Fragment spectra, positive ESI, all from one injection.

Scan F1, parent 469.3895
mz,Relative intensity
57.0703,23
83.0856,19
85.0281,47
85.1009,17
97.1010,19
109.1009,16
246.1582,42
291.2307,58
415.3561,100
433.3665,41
Precursor loses 2 H2O to 433.3665, 3 H2O to 415.3561. Fragments with one fitting formula: 109.1009 C8H13+, 97.1010 C7H13+, 85.1009 C6H13+, 85.0281 C4H5O2+, 83.0856 C6H11+, 57.0703 C4H9+. Tentative formulas, best first: C28H53O5+ 0.39. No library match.

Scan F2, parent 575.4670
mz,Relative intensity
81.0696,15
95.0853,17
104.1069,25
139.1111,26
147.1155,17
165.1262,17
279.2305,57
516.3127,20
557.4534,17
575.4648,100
Ion formula probably C36H63O5+.
Assigned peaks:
m/z 81.0696 C6H9+
m/z 95.0853 C7H11+
m/z 139.1111 C9H15O+
m/z 147.1155 C11H15+
m/z 165.1262 C11H17O+
m/z 279.2305 C18H31O2+
m/z 557.4534 C36H61O4+
m/z 575.4648 precursor

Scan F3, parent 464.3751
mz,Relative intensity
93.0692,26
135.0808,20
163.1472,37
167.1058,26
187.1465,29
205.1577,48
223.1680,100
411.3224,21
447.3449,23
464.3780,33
C28H50NO4+; most likely C28H46O4 as [M+NH4]+. No structure assigned.
Assigned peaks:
m/z 93.0692 C7H9+
m/z 135.0808 C9H11O+
m/z 163.1472 C12H19+
m/z 167.1058 C10H15O2+
m/z 205.1577 C14H21O+
m/z 223.1680 C14H23O2+
m/z 447.3449 C28H47O4+

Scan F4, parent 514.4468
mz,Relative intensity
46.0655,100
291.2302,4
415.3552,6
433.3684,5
Tentative formulas, best first: C30H60NO5+ 0.90. Under C30H60NO5+: peaks explained: 433.3684 C28H49O3+, 415.3552 C28H47O2+, 46.0655 C2H8N+. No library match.

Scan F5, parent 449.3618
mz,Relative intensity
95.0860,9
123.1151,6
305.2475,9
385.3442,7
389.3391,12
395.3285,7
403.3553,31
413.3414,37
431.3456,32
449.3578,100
Precursor loses CH2O2 to 403.3553, 3 H2O to 395.3285, C2H4O2 to 389.3391, CH2O2 + H2O to 385.3442. Fragments with one fitting formula: 95.0860 C7H11+. Formula: undetermined. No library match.

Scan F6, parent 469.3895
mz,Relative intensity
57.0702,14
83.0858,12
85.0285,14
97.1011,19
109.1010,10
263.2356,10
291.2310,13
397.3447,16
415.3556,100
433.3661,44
Precursor loses 3 H2O to 415.3556. Tentative formulas, best first: C28H53O5+ 0.68. Top candidate: [M+H]+ of C28H52O5. Under C28H53O5+: peaks explained: 433.3661 C28H49O3+, 415.3556 C28H47O2+, 397.3447 C28H45O+, 263.2356 C18H31O+, 109.1010 C8H13+, 97.1011 C7H13+, 85.0285 C4H5O2+, 83.0858 C6H11+, 57.0702 C4H9+. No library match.

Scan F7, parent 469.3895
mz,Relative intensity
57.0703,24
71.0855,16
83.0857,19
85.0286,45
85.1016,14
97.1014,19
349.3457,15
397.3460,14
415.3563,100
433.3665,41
Precursor loses 2 H2O to 433.3665, 3 H2O to 415.3563. Tentative formulas, best first: C28H53O5+ 0.79. Top candidate: [M+H]+ of C28H52O5. Under C28H53O5+: peaks explained: 433.3665 C28H49O3+, 415.3563 C28H47O2+, 397.3460 C28H45O+, 349.3457 C24H45O+, 97.1014 C7H13+, 85.1016 C6H13+, 85.0286 C4H5O2+, 83.0857 C6H11+, 71.0855 C5H11+, 57.0703 C4H9+. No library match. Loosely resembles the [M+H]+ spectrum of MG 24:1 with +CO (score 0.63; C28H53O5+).

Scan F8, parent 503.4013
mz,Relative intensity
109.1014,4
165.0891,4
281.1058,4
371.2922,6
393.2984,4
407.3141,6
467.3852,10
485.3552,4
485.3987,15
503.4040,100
Fragments with one fitting formula: 109.1014 C8H13+. Formula: undetermined. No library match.

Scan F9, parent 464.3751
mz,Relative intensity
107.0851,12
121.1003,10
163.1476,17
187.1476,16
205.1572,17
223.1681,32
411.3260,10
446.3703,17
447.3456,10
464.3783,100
Fragments with one fitting formula: 163.1476 C12H19+, 121.1003 C9H13+, 107.0851 C8H11+. Formula: undetermined. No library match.

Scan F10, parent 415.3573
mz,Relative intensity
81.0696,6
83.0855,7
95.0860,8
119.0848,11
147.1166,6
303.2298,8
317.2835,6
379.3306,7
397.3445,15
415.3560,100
C28H47O2+; most likely C28H46O2 as [M+H]+. No structure assigned.
Assigned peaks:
m/z 81.0696 C6H9+
m/z 83.0855 C6H11+
m/z 95.0860 C7H11+
m/z 119.0848 C9H11+
m/z 147.1166 C11H15+
m/z 303.2298 C20H31O2+
m/z 317.2835 C22H37O+
m/z 397.3445 C28H45O+
m/z 415.3560 precursor

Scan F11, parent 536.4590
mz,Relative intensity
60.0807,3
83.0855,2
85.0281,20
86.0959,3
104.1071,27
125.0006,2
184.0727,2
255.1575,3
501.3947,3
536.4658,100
Fragments with one fitting formula: 104.1071 C5H14NO+, 86.0959 C5H12N+, 85.0281 C4H5O2+, 83.0855 C6H11+, 60.0807 C3H10N+. Often a marker: 104.1071 (choline), 85.0281 (the acylcarnitine marker); isomers are possible. Formula: undetermined. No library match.

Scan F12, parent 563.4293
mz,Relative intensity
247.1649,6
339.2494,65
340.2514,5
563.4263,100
Ion formula probably C32H60NaO6+.
Assigned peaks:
m/z 339.2494 C18H36NaO4+
m/z 563.4263 precursor

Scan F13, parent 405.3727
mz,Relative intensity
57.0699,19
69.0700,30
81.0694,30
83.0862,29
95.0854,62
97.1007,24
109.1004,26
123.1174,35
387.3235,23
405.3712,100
C27H49O2+; most likely C27H48O2 as [M+H]+. No structure assigned. Class: Fatty Acyls.
Assigned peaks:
m/z 57.0699 C4H9+
m/z 69.0700 C5H9+
m/z 81.0694 C6H9+
m/z 83.0862 C6H11+
m/z 95.0854 C7H11+
m/z 97.1007 C7H13+
m/z 109.1004 C8H13+
m/z 123.1174 C9H15+
m/z 405.3712 precursor

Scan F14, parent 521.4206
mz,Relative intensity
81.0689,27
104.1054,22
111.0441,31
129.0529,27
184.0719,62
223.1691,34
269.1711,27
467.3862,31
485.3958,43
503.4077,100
Precursor loses H2O to 503.4077. Fragments with one fitting formula: 111.0441 C6H7O2+. Formula: undetermined. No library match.

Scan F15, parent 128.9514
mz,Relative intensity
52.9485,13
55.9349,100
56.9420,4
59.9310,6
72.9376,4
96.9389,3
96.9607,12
Likely inorganic or metal-containing ion.

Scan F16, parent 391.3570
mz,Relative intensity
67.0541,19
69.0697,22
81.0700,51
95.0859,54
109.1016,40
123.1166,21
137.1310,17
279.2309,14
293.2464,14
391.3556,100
C26H47O2+; most likely C26H46O2 as [M+H]+. No structure assigned. Class: Fatty Acyls.
Assigned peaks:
m/z 67.0541 C5H7+
m/z 69.0697 C5H9+
m/z 81.0700 C6H9+
m/z 95.0859 C7H11+
m/z 109.1016 C8H13+
m/z 123.1166 C9H15+
m/z 279.2309 C18H31O2+
m/z 293.2464 C19H33O2+
m/z 391.3556 precursor

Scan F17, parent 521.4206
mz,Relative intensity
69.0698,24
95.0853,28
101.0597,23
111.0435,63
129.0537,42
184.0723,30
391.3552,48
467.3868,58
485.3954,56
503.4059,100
Precursor loses 3 H2O to 467.3868. Fragments with one fitting formula: 101.0597 C5H9O2+, 95.0853 C7H11+, 69.0698 C5H9+. Formula: undetermined. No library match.

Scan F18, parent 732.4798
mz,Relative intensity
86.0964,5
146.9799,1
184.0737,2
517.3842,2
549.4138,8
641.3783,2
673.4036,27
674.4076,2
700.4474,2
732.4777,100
Precursor loses C3H9N to 673.4036. Fragments with one fitting formula: 86.0964 C5H12N+. Formula: undetermined. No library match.

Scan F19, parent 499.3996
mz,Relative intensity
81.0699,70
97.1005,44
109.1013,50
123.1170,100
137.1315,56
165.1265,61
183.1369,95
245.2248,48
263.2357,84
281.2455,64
Ion formula probably C29H55O6+.
Assigned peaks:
m/z 81.0699 C6H9+
m/z 97.1005 C7H13+
m/z 109.1013 C8H13+
m/z 123.1170 C9H15+
m/z 137.1315 C10H17+
m/z 165.1265 C11H17O+
m/z 183.1369 C11H19O2+
m/z 245.2248 C18H29+
m/z 263.2357 C18H31O+

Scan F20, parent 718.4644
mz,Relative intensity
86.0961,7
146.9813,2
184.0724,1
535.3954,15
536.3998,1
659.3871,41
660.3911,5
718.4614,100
A weak lead: PC 27:0;O2, C35H70NO10P, [M+Na]+.
Assigned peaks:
m/z 86.0961 C5H12N+
m/z 146.9813 C2H5NaO4P+
m/z 535.3954 C30H56NaO6+
m/z 659.3871 C32H61NaO10P+
m/z 718.4614 precursor

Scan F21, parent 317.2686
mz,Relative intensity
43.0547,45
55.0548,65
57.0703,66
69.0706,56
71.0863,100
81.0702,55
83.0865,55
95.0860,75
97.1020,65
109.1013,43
Fragments with one fitting formula: 109.1013 C8H13+, 95.0860 C7H11+, 81.0702 C6H9+, 57.0703 C4H9+, 43.0547 C3H7+. Formula: undetermined. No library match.

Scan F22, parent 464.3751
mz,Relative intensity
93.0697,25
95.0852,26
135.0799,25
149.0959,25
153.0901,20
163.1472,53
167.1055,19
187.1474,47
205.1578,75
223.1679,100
Ion formula probably C28H50NO4+.
Assigned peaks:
m/z 93.0697 C7H9+
m/z 95.0852 C7H11+
m/z 135.0799 C9H11O+
m/z 149.0959 C10H13O+
m/z 153.0901 C9H13O2+
m/z 163.1472 C12H19+
m/z 167.1055 C10H15O2+
m/z 187.1474 C14H19+
m/z 205.1578 C14H21O+
m/z 223.1679 C14H23O2+

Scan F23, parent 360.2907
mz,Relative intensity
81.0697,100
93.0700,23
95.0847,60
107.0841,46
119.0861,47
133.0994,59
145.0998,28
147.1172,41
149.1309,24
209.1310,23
Fragments with one fitting formula: 95.0847 C7H11+, 93.0700 C7H9+, 81.0697 C6H9+. Formula: undetermined. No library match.

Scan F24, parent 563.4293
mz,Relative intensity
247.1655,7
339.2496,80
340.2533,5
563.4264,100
Ion formula probably C32H60NaO6+.
Assigned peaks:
m/z 247.1655 C14H24NaO2+
m/z 339.2496 C18H36NaO4+
m/z 563.4264 precursor

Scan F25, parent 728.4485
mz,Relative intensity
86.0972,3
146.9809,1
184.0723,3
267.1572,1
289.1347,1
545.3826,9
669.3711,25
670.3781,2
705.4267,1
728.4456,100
A weak lead: PC 28:2;O2, C36H68NO10P, [M+Na]+.
Assigned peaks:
m/z 86.0972 C5H12N+
m/z 146.9809 C2H5NaO4P+
m/z 267.1572 C13H24NaO4+
m/z 545.3826 C33H53O6+
m/z 669.3711 C33H59NaO10P+
m/z 728.4456 precursor

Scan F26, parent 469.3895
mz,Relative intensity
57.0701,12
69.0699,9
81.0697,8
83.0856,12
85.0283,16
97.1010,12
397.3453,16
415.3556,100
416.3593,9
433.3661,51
Precursor loses 2 H2O to 433.3661, 3 H2O to 415.3556. Tentative formulas, best first: C28H53O5+ 0.70. Top candidate: [M+H]+ of C28H52O5. Under C28H53O5+: main product ions: 433.3661 C28H49O3+, 415.3556 C28H47O2+, 397.3453 C28H45O+, 97.1010 C7H13+, 85.0283 C4H5O2+, 83.0856 C6H11+, 81.0697 C6H9+, 69.0699 C5H9+, 57.0701 C4H9+. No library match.

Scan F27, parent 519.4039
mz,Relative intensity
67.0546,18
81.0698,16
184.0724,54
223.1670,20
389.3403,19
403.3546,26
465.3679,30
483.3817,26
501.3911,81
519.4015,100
Precursor loses H2O to 501.3911, 2 H2O to 483.3817. Fragments with one fitting formula: 81.0698 C6H9+, 67.0546 C5H7+. Formula: undetermined. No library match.

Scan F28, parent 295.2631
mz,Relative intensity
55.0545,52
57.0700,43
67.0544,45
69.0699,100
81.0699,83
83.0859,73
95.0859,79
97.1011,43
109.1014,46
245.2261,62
A weak lead: FA 18:1;O methyl ester, C19H36O3, [M+H-H2O]+.
Assigned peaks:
m/z 55.0545 C4H7+
m/z 57.0700 C4H9+
m/z 67.0544 C5H7+
m/z 69.0699 C5H9+
m/z 81.0699 C6H9+
m/z 83.0859 C6H11+
m/z 95.0859 C7H11+
m/z 97.1011 C7H13+
m/z 109.1014 C8H13+
m/z 245.2261 C18H29+

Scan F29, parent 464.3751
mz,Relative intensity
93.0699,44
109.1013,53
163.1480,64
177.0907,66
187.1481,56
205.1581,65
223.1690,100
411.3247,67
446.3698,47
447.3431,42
Tentative formulas, best first: C28H50NO4+ 0.62. Top candidate: [M+H]+ of C28H49NO4. Under C28H50NO4+: peaks explained: 411.3247 C28H43O2+, 223.1690 C14H23O2+, 205.1581 C14H21O+, 187.1481 C14H19+, 177.0907 C11H13O2+, 163.1480 C12H19+, 109.1013 C8H13+, 93.0699 C7H9+. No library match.

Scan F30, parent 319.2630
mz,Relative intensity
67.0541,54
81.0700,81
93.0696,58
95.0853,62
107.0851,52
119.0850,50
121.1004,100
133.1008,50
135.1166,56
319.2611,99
A weak lead: FA 20:3;O methyl ester, C21H36O3, [M+H-H2O]+.
Assigned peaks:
m/z 67.0541 C5H7+
m/z 81.0700 C6H9+
m/z 93.0696 C7H9+
m/z 95.0853 C7H11+
m/z 107.0851 C8H11+
m/z 119.0850 C9H11+
m/z 121.1004 C9H13+
m/z 133.1008 C10H13+
m/z 135.1166 C10H15+
m/z 319.2611 precursor

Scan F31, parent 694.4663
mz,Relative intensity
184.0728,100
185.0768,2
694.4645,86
Likely the lipid PC 27:1;O2 (C35H68NO10P, [M+H]+).
Assigned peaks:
m/z 184.0728 C5H15NO4P+
m/z 694.4645 precursor

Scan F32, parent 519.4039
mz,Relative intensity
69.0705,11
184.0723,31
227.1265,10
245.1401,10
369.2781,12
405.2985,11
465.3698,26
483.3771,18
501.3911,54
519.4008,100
Precursor loses H2O to 501.3911, 3 H2O to 465.3698. Formula: undetermined. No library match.

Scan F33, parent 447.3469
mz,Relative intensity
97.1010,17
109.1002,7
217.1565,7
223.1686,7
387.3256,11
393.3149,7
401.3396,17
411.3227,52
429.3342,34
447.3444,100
Ion formula C28H47O4+; adduct and structure open.
Assigned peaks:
m/z 97.1010 C7H13+
m/z 109.1002 C8H13+
m/z 223.1686 C14H23O2+
m/z 387.3256 C26H43O2+
m/z 393.3149 C28H41O+
m/z 401.3396 C27H45O2+
m/z 429.3342 C28H45O3+
m/z 447.3444 precursor

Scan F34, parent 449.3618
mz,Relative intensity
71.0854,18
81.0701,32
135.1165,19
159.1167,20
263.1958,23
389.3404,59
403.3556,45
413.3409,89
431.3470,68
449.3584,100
Precursor loses 2 H2O to 413.3409, CH2O2 to 403.3556, C2H4O2 to 389.3404. Fragments with one fitting formula: 159.1167 C12H15+, 135.1165 C10H15+, 81.0701 C6H9+, 71.0854 C5H11+. Formula: undetermined. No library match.

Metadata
Organism: Homo sapiens
Mass spectrometer: 6545 Q-TOF LC/MS
Study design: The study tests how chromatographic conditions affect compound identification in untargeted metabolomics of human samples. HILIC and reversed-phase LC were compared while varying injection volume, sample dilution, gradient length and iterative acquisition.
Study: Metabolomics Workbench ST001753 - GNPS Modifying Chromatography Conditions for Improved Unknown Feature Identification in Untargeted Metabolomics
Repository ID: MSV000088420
